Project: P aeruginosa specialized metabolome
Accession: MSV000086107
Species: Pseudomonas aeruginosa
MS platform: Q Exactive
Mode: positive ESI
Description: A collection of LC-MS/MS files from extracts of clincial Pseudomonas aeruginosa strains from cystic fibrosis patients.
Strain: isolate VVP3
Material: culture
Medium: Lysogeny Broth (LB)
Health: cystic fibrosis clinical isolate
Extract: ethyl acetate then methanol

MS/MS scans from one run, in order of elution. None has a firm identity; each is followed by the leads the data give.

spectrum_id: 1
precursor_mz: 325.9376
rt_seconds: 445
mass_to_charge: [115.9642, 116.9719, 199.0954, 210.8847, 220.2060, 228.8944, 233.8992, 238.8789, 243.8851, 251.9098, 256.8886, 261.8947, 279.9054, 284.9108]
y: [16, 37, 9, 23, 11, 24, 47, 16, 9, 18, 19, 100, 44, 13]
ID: Likely inorganic or metal-containing ion. (p = 0.80)

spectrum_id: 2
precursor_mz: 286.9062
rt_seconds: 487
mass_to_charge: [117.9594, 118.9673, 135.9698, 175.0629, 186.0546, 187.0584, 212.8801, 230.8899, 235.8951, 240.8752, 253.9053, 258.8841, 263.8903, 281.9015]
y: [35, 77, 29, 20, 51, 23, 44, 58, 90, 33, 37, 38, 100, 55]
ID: Likely inorganic or metal-containing ion. (p = 0.80)

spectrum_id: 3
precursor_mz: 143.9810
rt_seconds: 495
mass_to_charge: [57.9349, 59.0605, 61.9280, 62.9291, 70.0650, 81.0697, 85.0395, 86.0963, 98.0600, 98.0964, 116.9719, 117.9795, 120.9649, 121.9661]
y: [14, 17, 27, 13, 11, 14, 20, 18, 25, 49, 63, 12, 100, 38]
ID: Unknown.

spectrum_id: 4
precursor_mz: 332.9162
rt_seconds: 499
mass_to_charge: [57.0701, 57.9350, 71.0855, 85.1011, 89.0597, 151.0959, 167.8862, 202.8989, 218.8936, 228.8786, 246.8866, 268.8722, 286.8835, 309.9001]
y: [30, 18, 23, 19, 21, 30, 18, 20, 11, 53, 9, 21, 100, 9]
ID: Likely inorganic or metal-containing ion. (p = 0.80)

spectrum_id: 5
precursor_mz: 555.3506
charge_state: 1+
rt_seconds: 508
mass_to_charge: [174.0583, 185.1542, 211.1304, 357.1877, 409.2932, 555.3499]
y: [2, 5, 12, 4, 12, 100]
assignment: [null, "C11H21O2+", "C10H20NaO3+", "C16H30NaO7+", "C22H42NaO5+", "C28H52NaO9+ precursor"]
ID: Best ion formula, uncertain: C28H52NaO9+. (p = 0.82).
Chance of each structure for C28H52O9 [M+Na]+: CCCCCCCC(CC(=O)OCC)OC(=O)CC(CCCCCCC)OC1OC(C)C(O)C(O)C1O (in silico) (6%); CCCCCCCCCC(CC(=O)OC(CCCCCCC)CC(=O)O)OC1OC(C)C(O)C(O)C1O (6%); CCCCCCCCCC(CC(=O)O)OC(=O)CC(CCCCCCC)OC1OC(C)C(O)C(O)C1O (5%); CCCCCCCCC(CC(=O)O)OC(=O)CC(CCCCCCCC)OC1OC(C)C(O)C(O)C1O (4%); none of these (79%)

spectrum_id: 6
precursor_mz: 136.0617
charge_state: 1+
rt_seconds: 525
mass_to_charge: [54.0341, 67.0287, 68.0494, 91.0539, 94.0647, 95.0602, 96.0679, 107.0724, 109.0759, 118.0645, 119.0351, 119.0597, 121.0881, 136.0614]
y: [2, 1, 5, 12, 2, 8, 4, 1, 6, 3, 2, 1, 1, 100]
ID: Ion formula C5H6N5+; adduct and structure open.

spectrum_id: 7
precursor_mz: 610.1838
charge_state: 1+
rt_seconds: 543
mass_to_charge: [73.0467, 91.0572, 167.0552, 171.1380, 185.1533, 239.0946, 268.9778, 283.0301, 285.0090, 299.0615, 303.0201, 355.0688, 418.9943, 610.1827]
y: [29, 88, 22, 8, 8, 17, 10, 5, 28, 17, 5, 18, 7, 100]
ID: Likely siloxane background ion. (p = 0.95)

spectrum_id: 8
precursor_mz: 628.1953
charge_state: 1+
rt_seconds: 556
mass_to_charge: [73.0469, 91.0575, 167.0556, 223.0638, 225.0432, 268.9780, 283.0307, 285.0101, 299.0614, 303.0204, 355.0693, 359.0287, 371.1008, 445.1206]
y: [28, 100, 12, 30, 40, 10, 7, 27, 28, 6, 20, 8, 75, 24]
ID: Likely siloxane background ion. (p = 0.95)

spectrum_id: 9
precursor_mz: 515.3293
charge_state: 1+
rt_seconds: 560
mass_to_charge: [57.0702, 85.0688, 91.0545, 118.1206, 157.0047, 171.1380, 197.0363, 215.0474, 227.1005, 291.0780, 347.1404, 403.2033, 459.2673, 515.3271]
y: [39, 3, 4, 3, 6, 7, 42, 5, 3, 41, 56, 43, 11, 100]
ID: Formula candidates: C31H48O4P+ (89% of fragment height). Mass differences fit C4H8 to 459.2673. Small ions: 171.1380 C10H19O2+, 91.0545 C7H7+, 57.0702 C4H9+.

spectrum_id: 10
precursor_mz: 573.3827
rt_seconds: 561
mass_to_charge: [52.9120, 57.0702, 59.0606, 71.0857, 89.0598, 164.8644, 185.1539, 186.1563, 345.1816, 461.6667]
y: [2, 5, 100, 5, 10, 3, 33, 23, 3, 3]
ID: Small ions: 89.0598 C4H9O2+, 59.0606 C2H7N2+, 57.0702 C4H9+.

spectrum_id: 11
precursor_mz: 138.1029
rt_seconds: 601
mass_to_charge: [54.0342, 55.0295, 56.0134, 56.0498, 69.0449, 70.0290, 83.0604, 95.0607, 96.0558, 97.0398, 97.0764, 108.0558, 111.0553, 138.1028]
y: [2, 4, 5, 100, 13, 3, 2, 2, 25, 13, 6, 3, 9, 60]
assignment: [null, null, null, "C3H6N+ loss of C4H6N2", "C3H5N2+ loss of C4H7N", null, null, null, "C4H6N3+ loss of C3H6", null, "C5H9N2+ loss of C2H3N", null, null, "C7H12N3+ precursor"]
ID: Likely formula C7H11N3 ([M+H]+, ion C7H12N3+). (p = 0.82).
Chance of each structure for C7H11N3 [M+H]+: Isaxonine, CC(C)Nc1ncccn1 (6%); N'-(ethenyliminomethyl)-N-ethylideneethanimidamide, C=CN=CN=C(C)N=CC (4%); none of these (90%)
